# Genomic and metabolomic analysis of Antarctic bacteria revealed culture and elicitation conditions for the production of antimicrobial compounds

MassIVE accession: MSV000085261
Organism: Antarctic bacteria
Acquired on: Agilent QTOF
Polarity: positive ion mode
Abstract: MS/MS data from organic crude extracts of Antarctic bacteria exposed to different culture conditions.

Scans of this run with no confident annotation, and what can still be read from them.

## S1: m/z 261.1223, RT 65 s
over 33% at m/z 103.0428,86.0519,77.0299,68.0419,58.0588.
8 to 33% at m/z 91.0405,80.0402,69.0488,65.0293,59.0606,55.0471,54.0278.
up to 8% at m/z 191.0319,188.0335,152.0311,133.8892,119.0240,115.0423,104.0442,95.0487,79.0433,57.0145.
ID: Composition C14H17N2O3+; not identified further. This scan alone may not settle the call. Much of the strong signal is not assigned to this ion.

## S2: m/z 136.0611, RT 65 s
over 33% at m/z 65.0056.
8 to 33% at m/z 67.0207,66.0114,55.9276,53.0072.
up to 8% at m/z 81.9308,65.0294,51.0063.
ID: Tentative composition C5H6N5+. This scan alone may not settle the call. Much of the strong signal is not assigned to this ion.

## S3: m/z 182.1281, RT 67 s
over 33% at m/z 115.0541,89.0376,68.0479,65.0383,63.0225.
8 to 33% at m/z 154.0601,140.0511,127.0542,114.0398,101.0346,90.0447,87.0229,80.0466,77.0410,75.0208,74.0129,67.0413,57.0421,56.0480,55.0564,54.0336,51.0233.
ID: Tentative composition C9H16N3O+.
Assigned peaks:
51.0233 C4H3+
54.0336 C3H4N+
56.0480 C3H6N+
63.0225 C5H3+
65.0383 C5H5+
68.0479 C4H6N+
89.0376 C7H5+

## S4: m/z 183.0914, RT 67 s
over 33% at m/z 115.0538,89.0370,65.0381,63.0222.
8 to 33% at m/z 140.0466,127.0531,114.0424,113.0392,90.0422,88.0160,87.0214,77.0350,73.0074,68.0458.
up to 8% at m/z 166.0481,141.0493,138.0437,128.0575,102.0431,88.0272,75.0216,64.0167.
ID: Tentatively Harman, Cc1nccc2c1[nH]c1ccccc12 (C12H10N2, [M+H]+).
Chance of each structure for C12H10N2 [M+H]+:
Harman, Cc1nccc2c1[nH]c1ccccc12: 0.52
Marinoquinoline A, Cc1nc2ccccc2c2cc[nH]c12: 0.03
other: 0.45
Assigned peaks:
63.0222 C5H3+
64.0167 C4H2N+
65.0381 C5H5+
89.0370 C7H5+
113.0392 C9H5+
115.0538 C9H7+
127.0531 C10H7+

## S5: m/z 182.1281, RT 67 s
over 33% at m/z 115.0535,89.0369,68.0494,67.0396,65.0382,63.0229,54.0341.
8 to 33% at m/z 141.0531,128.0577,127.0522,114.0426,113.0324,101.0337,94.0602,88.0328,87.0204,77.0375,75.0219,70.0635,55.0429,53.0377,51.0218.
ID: Tentative composition C9H16N3O+.
Assigned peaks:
51.0218 C4H3+
53.0377 C4H5+
54.0341 C3H4N+
63.0229 C5H3+
65.0382 C5H5+
68.0494 C4H6N+
70.0635 C4H8N+
77.0375 C6H5+
89.0369 C7H5+

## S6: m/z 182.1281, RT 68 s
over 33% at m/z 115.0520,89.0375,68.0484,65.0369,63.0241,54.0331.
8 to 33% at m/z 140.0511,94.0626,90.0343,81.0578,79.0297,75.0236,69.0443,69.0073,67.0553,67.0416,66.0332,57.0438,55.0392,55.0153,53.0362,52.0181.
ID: Ion C9H16N3O+, likely [M+H]+ of C9H15N3O; structure open. This scan alone may not settle the call.
Assigned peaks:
52.0181 C3H2N+
54.0331 C3H4N+
57.0438 C2H5N2+
63.0241 C5H3+
65.0369 C5H5+
66.0332 C4H4N+
67.0553 C5H7+
68.0484 C4H6N+
69.0073 C2HN2O+
69.0443 C3H5N2+
79.0297 C4H3N2+
89.0375 C7H5+
90.0343 C6H4N+

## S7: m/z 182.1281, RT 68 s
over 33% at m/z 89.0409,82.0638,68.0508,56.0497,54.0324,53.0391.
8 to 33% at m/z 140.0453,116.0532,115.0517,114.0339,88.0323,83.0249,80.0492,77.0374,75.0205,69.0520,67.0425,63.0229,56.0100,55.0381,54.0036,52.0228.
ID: Tentative composition C9H16N3O+.
Assigned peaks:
53.0391 C4H5+
54.0324 C3H4N+
56.0497 C3H6N+
63.0229 C5H3+
68.0508 C4H6N+
77.0374 C6H5+
80.0492 C5H6N+
82.0638 C5H8N+
83.0249 C3H3N2O+

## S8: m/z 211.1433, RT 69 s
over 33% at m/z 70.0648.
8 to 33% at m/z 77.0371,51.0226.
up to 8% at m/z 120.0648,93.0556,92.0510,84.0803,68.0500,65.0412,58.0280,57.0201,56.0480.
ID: Tentatively Cyclo(proline-leucine), CC(C)CC1NC(=O)C2CCCN2C1=O or a related isomer (C11H18N2O2, [M+H]+). Likely class: Carboxylic acids and derivatives.
Chance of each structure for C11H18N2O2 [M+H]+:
Cyclo(proline-leucine), CC(C)CC1NC(=O)C2CCCN2C1=O: 0.51
other: 0.49
Assigned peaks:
51.0226 C4H3+
68.0500 C4H6N+
70.0648 C4H8N+
77.0371 C6H5+
